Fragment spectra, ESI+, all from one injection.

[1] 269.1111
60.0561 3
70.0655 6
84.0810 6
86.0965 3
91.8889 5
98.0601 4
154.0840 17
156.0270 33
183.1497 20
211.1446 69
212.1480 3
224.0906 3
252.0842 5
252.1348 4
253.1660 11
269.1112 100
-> Likely formula C10H18N2O5 ([M+Na]+, ion C10H18N2NaO5+). Elutes at 43 s.

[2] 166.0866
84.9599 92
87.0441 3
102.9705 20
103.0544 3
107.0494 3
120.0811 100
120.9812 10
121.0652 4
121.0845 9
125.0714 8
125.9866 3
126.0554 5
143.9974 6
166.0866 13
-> [M+H]+ of C9H11NO2, probably Phenylalanine, NC(Cc1ccccc1)C(=O)O. Elutes at 40 s.

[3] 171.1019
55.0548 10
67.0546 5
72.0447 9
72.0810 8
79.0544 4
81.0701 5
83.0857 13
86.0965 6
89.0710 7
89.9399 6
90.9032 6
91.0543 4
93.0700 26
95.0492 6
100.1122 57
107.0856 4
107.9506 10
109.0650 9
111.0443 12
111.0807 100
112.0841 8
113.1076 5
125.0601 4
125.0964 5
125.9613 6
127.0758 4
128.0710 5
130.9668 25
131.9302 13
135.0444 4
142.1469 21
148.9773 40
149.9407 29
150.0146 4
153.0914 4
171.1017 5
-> Likely formula C9H14O3 ([M+H]+, ion C9H15O3+). Much of the strong signal is not assigned to this ion. Elutes at 41 s.

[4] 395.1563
62.9939 4
63.0511 5
70.0291 12 C3H4NO+
70.0655 17 C4H8N+
72.0812 6 C4H10N+
83.9777 5
84.0809 15 C5H10N+
86.0058 4
86.0967 6 C5H12N+
87.0555 20 C3H7N2O+
110.0717 6 C5H8N3+
117.0553 5 C5H9O3+
120.0810 94 C8H10N+
130.0656 9 C9H8N+
132.0813 5 C9H10N+
133.0612 86 C4H9N2O3+
156.0661 5 C7H10NO3+
166.0539 5
189.1029 9 C11H13N2O+
217.0972 6 C12H13N2O2+ (loss of C5H10N2O5)
218.0815 14 C12H12NO3+ (loss of C5H11N3O4)
235.1080 100 C12H15N2O3+ (loss of C5H8N2O4)
236.1113 15
263.1030 18 C13H15N2O4+ (loss of C4H8N2O3)
311.1602 10 C15H23N2O5+ (loss of C2N2O2)
335.6786 5
-> Tentatively Asp-Phe-Asn, NC(=O)CC(NC(=O)C(Cc1ccccc1)NC(=O)C(N)CC(=O)O)C(=O)O or a related isomer (C17H22N4O7, [M+H]+). Class: Polypeptides. Elutes at 41 s.
Possible structures for C17H22N4O7 [M+H]+ (probability): Asp-Phe-Asn, NC(=O)CC(NC(=O)C(Cc1ccccc1)NC(=O)C(N)CC(=O)O)C(=O)O, p=0.53; none of these, p=0.47

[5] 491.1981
60.0562 13
70.0292 10 C3H4NO+
76.0334 4
84.0446 8 C4H6NO+
84.0811 8 C5H10N+
86.0352 13
86.0966 100 C5H12N+
87.1000 4
88.0395 9 C3H6NO2+
91.8904 8
102.0552 11 C4H8NO2+
130.0505 14 C5H8NO3+
130.0870 4
147.0772 5 C5H11N2O3+
148.0611 13 C5H10NO4+
158.0455 8 C6H8NO4+
183.1135 8 C9H15N2O2+
185.0564 6 C7H9N2O4+
189.8152 4
199.0724 4 C8H11N2O4+
201.1243 14 C9H17N2O3+
203.0668 4 C7H11N2O5+
207.1234 4
217.0821 6 C8H13N2O5+
229.1193 10 C10H17N2O4+
231.0619 15 C8H11N2O6+
235.8949 4
245.0779 4
247.1298 6 C10H19N2O5+
260.1039 11 C13H14N3O3+
260.2018 3
261.1456 9 C11H21N2O5+
278.1140 24 C13H16N3O4+
286.0823 6
316.1506 6 C13H22N3O6+ (loss of C6H9NO5)
407.1575 12 C18H23N4O7+ (loss of CH8O4)
-> Likely formula C19H30N4O11 ([M+H]+, ion C19H31N4O11+). Elutes at 43 s.
Possible structures for C19H30N4O11 [M+H]+ (probability): CC(C)CC(NC(=O)C(CC(=O)O)NC(=O)C(N)CC(=O)O)C(=O)NC(CCC(=O)O)C(=O)O (in silico), p=0.07; Asp-Leu-Glu-Asp, CC(C)CC(NC(=O)C(N)CC(=O)O)C(=O)NC(CCC(=O)O)C(=O)NC(CC(=O)O)C(=O)O, p=0.03; none of these, p=0.90

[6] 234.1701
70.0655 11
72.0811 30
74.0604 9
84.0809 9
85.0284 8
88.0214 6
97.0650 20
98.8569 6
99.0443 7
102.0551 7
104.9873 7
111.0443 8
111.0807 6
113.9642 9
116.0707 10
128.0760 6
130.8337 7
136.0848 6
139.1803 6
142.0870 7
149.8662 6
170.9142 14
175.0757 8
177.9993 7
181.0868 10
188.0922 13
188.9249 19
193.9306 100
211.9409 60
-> Ion formula probably C11H24NO4+. A better scan would help confirm this. Much of the strong signal is not assigned to this ion. Elutes at 41 s.

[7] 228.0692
61.0111 7 C2H5S+ (loss of C8H9NO3)
70.0655 42 C4H8N+ (loss of C6H6O3S)
84.0446 3
85.0286 3
86.0966 8
87.0265 15 C4H7S+ (loss of C6H7NO3)
100.1122 11
116.0709 14 C5H10NO2+ (loss of C5H4OS)
133.0322 100 C5H9O2S+ (loss of C5H5NO)
134.0356 6
141.1026 3
169.0974 3
211.1082 8
228.0692 15 C10H14NO3S+ (precursor)
-> Ion formula probably C10H14NO3S+. This ion alone may not settle the call. Elutes at 40 s.

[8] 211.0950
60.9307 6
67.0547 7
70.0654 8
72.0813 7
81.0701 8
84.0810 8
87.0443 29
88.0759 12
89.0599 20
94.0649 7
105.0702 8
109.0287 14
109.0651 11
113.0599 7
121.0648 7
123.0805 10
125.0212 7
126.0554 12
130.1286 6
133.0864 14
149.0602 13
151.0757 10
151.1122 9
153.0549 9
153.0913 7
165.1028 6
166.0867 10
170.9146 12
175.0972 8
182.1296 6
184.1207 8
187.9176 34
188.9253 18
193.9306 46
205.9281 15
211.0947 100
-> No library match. No confident formula. By mass alone: 165.1028 C9H13N2O+, 153.0549 C8H9O3+, 151.1122 C10H15O+, 133.0864 C6H13O3+, 123.0805 C8H11O+, 121.0648 C8H9O+, 113.0599 C6H9O2+, 109.0651 C7H9O+, 109.0287 C6H5O2+, 105.0702 C8H9+, 94.0649 C6H8N+, 89.0599 C4H9O2+, 88.0759 C4H10NO+, 87.0443 C4H7O2+, 81.0701 C6H9+, 72.0813 C4H10N+, 70.0654 C4H8N+, 67.0547 C5H7+. Commonly read as 133.0864 (polyethylene glycol unit), 89.0599 (polyethylene glycol unit), 70.0654 (proline immonium), though other structures fit. Elutes at 39 s.

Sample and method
Sample origin: Mus musculus
Instrument: Q Exactive
Study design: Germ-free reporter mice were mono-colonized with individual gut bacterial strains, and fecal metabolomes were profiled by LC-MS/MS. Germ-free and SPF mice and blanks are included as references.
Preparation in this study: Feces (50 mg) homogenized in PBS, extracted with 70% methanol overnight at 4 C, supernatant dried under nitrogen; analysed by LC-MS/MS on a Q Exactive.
Treatment: mono-colonized with Bacteroides salanitronis
Material: feces
Project: Mono-Colonized GF Reporter Mice
Repository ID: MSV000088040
